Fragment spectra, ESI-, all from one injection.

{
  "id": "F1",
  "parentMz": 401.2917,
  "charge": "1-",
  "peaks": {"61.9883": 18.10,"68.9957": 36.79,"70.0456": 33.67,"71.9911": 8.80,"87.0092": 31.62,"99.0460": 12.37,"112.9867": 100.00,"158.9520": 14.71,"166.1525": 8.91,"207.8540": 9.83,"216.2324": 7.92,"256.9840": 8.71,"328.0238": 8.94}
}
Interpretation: Small ions: 99.0460 C5H7O2-, 87.0092 C3H3O3-. Formula: undetermined. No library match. Elutes at 8.5 min. Energy setting: 30.

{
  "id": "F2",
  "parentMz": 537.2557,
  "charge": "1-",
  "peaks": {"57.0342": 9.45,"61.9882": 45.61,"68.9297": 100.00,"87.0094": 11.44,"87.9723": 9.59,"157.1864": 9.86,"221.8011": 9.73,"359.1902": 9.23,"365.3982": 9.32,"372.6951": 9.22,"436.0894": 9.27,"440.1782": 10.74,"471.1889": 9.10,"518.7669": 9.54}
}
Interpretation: Small ions: 87.0094 C3H3O3-, 57.0342 C3H5O-. Formula: undetermined. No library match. Elutes at 8.5 min. Energy setting: 30.

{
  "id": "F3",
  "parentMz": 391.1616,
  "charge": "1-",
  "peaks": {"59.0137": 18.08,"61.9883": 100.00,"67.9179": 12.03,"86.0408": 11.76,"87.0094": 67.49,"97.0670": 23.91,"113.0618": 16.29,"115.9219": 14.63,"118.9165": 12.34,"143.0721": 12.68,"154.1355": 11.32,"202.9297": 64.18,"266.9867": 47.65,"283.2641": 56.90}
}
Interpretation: Small ions: 143.0721 C7H11O3-, 87.0094 C3H3O3-, 59.0137 C2H3O2-. Formula: undetermined. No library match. Elutes at 8.5 min. Energy setting: 30.

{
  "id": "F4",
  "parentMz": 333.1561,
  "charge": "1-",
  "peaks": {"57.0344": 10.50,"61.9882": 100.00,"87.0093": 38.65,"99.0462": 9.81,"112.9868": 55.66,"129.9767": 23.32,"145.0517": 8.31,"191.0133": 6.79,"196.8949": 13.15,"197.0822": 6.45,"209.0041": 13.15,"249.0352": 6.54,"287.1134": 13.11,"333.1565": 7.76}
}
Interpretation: Small ions: 87.0093 C3H3O3-, 57.0344 C3H5O-. Formula: undetermined. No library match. The spectrum may be mixed. Elutes at 8.6 min. Energy setting: 30.

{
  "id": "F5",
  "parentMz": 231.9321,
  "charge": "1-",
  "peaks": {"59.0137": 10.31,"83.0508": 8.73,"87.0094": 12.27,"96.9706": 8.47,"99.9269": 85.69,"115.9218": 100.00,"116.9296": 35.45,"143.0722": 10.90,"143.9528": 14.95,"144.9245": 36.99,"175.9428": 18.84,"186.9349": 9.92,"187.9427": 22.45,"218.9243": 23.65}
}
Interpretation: Likely inorganic or metal-containing ion. Elutes at 8.6 min. Energy setting: 30.

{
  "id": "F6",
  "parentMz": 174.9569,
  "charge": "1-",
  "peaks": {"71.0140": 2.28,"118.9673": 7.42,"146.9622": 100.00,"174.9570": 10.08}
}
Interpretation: Likely inorganic or metal-containing ion. Elutes at 8.7 min. Energy setting: 30.

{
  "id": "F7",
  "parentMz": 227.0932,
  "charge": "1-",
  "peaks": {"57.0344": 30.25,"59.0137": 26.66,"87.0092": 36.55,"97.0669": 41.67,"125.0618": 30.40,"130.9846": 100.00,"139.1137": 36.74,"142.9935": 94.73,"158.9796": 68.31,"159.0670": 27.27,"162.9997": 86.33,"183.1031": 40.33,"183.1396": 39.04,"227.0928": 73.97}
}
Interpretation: Tentative composition C11H15O5-. This ion alone may not settle the call. The spectrum may be mixed. Elutes at 8.7 min. Energy setting: 30.

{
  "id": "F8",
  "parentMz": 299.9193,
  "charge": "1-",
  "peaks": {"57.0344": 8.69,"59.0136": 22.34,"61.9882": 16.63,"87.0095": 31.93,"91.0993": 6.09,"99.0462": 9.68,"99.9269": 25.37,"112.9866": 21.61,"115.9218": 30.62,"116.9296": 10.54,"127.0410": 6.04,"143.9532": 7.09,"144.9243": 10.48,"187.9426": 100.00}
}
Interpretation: Small ions: 87.0095 C3H3O3-, 59.0136 C2H3O2-, 57.0344 C3H5O-. Formula: undetermined. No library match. Elutes at 8.8 min. Energy setting: 30.

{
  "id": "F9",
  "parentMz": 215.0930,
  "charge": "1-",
  "peaks": {"57.0344": [10.85, "C3H5O-"],"59.0137": [46.85, "C2H3O2-"],"68.9053": 13.57,"68.9073": 8.60,"71.0139": [8.93, "C3H3O2-"],"87.0094": [16.46, "C3H3O3-"],"111.0461": [11.55, "C6H7O2-"],"113.0620": 8.44,"125.0981": [18.73, "C8H13O- (loss of C2H2O4)"],"153.0932": [14.01, "C9H13O2- (loss of CH2O3)"],"153.1295": 23.83,"171.1036": [54.46, "C9H15O3- (loss of CO2)"],"197.1190": 24.32,"215.0930": [100.00, "precursor"]}
}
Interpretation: Tentative composition C10H15O5-. The call may need more than this one scan. The spectrum may be mixed. Elutes at 8.9 min. Energy setting: 30.

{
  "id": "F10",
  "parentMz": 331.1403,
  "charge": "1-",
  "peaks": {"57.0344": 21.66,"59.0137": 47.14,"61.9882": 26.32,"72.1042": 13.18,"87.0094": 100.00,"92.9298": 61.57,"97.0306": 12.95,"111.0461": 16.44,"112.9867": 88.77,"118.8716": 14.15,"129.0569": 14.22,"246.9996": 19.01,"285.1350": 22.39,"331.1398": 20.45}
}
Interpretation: Mass differences fit CH2O2 to 285.1350. Small ions: 87.0094 C3H3O3-, 59.0137 C2H3O2-, 57.0344 C3H5O-. Formula: undetermined. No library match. Elutes at 9.1 min. Energy setting: 30.

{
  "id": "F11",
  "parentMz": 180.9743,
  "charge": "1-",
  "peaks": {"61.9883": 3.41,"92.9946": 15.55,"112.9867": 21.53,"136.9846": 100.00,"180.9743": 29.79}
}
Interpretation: Likely inorganic or metal-containing ion. Elutes at 9.3 min. Energy setting: 30.

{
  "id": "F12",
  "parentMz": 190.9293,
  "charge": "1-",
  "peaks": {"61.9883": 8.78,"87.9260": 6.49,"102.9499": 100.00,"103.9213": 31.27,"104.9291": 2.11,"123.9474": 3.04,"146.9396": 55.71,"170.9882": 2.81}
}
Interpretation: Likely inorganic or metal-containing ion. Elutes at 9.3 min. Energy setting: 30.

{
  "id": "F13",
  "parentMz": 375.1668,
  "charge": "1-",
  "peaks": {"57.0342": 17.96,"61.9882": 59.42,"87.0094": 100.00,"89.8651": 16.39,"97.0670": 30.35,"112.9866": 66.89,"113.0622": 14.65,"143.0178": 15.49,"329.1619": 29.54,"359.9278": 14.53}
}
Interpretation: Tentative composition C17H27O9-. This scan alone may not settle the call. Elutes at 9.5 min. Energy setting: 30.

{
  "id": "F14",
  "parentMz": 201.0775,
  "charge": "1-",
  "peaks": {"57.0343": [17.14, "C3H5O-"],"59.0137": [12.03, "C2H3O2-"],"70.0440": 6.73,"87.0094": [100.00, "C3H3O3-"],"99.0462": [13.78, "C5H7O2-"],"103.0046": [9.27, "C3H3O4- (loss of C6H10O)"],"113.0619": [30.66, "C6H9O2- (loss of C3H4O3)"],"127.0411": [13.23, "C6H7O3- (loss of C3H6O2)"],"139.0774": [8.78, "C8H11O2- (loss of CH2O3)"],"139.1138": 25.88,"143.0359": [7.23, "C6H7O4- (loss of C3H6O)"],"157.0877": [11.58, "C8H13O3- (loss of CO2)"],"183.1034": 17.85,"201.0775": [56.30, "precursor"]}
}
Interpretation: Tentative composition C9H13O5-. Elutes at 9.6 min. Energy setting: 30.

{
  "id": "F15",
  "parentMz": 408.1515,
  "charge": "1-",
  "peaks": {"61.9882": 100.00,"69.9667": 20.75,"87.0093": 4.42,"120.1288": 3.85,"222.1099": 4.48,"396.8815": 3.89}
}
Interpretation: Candidate ion formulas, none certain: C16H26NO11-, score 0.74. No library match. Elutes at 9.7 min. Energy setting: 30.

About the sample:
Species: Homo sapiens
Acquired on: Thermo Q Exactive Orbitrap
Preparation in this study: Cells scraped, lipids extracted with methanol/MTBE/water, upper phase dried; reversed-phase C18 LC on Thermo Q Exactive Orbitrap with positive/negative polarity switching.
Strain: MiaPaCa-2
Extract: methanol/MTBE/water lipid extraction (upper MTBE phase)
Material: pancreatic cancer cells
This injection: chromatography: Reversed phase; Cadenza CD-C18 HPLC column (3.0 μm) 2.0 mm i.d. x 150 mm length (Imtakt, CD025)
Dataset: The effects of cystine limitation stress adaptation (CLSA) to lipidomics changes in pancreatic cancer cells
